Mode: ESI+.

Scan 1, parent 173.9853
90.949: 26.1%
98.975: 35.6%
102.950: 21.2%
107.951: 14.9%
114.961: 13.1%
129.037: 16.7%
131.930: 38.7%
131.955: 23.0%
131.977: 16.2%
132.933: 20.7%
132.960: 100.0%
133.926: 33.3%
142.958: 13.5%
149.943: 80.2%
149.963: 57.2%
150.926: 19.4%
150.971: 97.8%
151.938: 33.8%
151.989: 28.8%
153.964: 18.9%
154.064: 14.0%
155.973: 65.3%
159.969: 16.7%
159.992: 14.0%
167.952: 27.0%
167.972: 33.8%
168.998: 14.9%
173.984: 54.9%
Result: Likely inorganic or metal-containing ion. Estimated probability 0.80. RT = 13.5 min

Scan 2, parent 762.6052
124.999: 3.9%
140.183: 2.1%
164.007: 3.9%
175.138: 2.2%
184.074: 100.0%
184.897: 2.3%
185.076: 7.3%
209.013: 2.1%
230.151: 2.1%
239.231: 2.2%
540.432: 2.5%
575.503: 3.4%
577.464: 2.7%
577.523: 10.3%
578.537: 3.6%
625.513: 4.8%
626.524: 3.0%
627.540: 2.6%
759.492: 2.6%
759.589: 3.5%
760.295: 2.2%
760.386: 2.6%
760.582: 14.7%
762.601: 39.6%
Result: Probably PC 34:0, C42H84NO8P, as [M+H]+. Estimated probability 0.86. RT = 11.6 min

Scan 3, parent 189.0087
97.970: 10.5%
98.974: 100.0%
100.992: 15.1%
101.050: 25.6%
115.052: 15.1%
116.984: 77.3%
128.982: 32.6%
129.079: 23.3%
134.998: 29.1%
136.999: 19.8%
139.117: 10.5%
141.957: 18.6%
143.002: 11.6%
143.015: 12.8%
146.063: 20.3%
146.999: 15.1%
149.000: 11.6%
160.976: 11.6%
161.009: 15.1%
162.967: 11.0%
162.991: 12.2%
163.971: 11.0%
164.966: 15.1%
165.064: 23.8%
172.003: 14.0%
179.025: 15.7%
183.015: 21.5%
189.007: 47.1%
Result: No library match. No formula scored well. Mass differences fit C2H2O to 146.999, CH2O2 to 143.002. RT = 2.2 min

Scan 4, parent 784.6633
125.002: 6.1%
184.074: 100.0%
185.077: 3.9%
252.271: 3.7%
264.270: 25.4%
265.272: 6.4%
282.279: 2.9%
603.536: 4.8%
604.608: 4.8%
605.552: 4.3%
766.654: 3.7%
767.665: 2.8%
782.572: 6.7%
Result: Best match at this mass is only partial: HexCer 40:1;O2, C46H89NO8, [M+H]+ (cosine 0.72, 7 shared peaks). No formula scored well. RT = 11.0 min

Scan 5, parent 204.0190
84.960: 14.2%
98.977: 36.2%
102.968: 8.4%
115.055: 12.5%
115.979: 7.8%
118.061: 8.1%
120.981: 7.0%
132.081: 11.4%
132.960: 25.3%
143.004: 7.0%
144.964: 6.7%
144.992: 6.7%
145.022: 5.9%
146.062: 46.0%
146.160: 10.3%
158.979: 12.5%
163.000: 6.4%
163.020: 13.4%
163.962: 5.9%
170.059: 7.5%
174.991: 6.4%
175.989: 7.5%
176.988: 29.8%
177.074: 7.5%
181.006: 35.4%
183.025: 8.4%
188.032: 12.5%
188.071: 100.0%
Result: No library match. No formula scored well. RT = 2.9 min

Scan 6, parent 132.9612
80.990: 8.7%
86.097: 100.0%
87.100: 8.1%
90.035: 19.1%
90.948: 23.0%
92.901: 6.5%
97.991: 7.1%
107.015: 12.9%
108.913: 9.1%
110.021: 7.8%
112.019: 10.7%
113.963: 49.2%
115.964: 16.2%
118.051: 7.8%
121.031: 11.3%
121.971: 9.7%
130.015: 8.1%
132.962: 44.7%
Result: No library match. No formula scored well. RT = 13.7 min

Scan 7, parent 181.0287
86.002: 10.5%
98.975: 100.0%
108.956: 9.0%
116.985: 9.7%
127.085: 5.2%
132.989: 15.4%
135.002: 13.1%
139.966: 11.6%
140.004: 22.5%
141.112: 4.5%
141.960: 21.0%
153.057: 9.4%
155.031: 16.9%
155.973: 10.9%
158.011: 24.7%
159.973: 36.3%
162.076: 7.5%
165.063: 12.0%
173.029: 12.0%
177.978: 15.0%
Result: Likely inorganic or metal-containing ion. Estimated probability 0.80. RT = 2.9 min

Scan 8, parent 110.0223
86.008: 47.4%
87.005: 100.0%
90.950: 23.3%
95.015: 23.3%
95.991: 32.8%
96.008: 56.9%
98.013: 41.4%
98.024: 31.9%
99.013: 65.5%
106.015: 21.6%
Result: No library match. No formula scored well. RT = 5.8 min

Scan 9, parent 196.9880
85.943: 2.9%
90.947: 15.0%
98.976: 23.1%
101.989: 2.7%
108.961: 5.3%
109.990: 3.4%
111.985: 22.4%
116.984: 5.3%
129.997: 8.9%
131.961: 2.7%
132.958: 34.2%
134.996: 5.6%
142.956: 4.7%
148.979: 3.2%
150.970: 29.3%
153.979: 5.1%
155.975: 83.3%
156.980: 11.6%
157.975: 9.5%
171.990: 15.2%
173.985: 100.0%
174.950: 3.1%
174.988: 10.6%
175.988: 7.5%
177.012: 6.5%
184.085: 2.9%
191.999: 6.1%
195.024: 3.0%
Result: Likely inorganic or metal-containing ion. Estimated probability 0.80. RT = 15.0 min

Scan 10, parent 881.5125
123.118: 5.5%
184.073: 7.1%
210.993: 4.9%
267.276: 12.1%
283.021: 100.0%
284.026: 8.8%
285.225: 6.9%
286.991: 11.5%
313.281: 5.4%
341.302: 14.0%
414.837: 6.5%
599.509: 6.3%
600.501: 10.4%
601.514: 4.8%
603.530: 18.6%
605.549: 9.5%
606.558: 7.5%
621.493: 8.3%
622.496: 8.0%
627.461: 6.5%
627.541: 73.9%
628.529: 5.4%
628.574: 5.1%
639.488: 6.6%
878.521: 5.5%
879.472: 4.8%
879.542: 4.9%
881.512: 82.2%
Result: Probably PI 36:4, C45H79O13P, as [M+Na]+. Estimated probability 0.74. RT = 11.2 min.
Assigned peaks: m/z 123.118 C9H15+; m/z 341.302 C21H41O3+; m/z 599.509 C34H73NaO4P+; m/z 881.512 C45H79NaO13P+ precursor

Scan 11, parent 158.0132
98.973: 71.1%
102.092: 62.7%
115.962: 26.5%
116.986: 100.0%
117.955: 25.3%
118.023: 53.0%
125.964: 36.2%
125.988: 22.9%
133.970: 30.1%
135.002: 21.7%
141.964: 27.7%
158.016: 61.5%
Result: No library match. No formula scored well. Mass differences fit CH4O to 125.988. RT = 6.4 min

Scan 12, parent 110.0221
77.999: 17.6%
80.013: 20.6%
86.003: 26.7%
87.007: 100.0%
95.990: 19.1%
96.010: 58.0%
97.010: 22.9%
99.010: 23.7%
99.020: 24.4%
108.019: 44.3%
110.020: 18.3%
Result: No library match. No formula scored well. RT = 6.4 min

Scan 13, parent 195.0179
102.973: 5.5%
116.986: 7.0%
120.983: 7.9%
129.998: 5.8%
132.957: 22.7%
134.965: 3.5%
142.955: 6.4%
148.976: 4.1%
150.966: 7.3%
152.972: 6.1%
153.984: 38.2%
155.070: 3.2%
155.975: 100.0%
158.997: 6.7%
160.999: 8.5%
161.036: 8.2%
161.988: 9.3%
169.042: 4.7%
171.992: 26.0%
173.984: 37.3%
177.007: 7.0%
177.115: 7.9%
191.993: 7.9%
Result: Likely inorganic or metal-containing ion. This scan alone may not settle the call. Estimated probability 0.72. RT = 0.4 min

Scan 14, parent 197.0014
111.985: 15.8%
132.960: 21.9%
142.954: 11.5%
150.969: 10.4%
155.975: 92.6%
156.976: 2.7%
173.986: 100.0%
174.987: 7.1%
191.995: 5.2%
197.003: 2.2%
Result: Likely inorganic or metal-containing ion. Estimated probability 0.80. RT = 13.6 min

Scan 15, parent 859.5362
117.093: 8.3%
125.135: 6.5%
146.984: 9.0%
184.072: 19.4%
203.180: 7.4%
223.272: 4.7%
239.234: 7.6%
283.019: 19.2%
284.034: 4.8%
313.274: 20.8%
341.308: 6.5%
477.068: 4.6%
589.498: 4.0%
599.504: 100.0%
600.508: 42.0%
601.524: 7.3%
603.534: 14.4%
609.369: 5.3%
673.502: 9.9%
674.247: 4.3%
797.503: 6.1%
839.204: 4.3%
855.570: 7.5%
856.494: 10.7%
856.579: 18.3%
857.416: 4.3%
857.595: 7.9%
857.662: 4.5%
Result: C45H80O13P+; most likely C45H79O13P as [M+H]+. No structure assigned. Class: Glycerophospholipids. Estimated probability 0.74. RT = 11.7 min.
Assigned peaks: m/z 146.984 C4H4O4P+; m/z 203.180 C15H23+; m/z 283.019 C8H12O9P+; m/z 313.274 C19H37O3+; m/z 599.504 C39H67O4+; m/z 603.534 C39H71O4+

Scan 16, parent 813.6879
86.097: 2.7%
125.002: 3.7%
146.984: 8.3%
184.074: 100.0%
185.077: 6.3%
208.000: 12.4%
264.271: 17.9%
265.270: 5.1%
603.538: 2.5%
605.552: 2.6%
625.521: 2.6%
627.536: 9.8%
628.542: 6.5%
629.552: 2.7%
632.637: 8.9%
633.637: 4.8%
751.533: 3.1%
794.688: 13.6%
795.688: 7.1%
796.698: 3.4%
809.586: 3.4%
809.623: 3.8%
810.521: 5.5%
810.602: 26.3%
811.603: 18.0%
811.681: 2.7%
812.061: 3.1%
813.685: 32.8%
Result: C47H94N2O6P+; most likely C47H93N2O6P as [M+H]+. No structure assigned. Class: Sphingolipids. Estimated probability 0.89. RT = 13.2 min.
Assigned peaks: m/z 146.984 C4H4O4P+; m/z 208.000 C5H7NO6P+; m/z 628.542 C37H75NO4P+ (C10H19NO2 lost); m/z 633.637 C46H81+ (CH13N2O6P lost); m/z 813.685 C47H94N2O6P+ precursor

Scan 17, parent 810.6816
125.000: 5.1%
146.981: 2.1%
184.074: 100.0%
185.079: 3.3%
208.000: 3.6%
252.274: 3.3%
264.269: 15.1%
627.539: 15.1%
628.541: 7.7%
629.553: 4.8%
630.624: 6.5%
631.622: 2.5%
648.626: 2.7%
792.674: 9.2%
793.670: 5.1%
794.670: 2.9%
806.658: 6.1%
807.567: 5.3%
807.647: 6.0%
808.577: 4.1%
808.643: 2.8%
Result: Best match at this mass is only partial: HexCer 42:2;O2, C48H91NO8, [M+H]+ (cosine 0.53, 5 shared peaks). No formula scored well. RT = 11.2 min

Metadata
Acquired on: maXis
Sample metadata: run type: pooled QC
Project: CalTech murine model autism study
